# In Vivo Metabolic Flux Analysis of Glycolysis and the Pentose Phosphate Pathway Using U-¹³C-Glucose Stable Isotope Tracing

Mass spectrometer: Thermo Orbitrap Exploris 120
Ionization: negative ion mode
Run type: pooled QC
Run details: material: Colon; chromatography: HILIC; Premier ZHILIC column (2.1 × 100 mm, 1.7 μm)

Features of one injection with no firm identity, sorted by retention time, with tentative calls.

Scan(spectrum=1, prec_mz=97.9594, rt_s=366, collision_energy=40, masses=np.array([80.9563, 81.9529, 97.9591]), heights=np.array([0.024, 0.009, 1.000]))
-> Reads as inorganic or metal-containing ion. This scan alone may not settle the call.

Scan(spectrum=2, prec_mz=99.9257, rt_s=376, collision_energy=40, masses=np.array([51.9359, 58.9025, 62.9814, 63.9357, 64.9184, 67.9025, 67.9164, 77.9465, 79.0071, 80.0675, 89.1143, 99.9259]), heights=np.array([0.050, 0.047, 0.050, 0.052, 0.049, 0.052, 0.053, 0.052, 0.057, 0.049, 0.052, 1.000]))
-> Reads as inorganic or metal-containing ion.

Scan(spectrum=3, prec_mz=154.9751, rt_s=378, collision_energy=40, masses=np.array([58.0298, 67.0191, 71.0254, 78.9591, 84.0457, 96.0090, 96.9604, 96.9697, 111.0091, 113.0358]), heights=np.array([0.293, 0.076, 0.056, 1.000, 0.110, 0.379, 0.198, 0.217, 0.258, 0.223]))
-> Ion C2H4O6P-, likely [M-H]- of C2H5O6P; structure open.
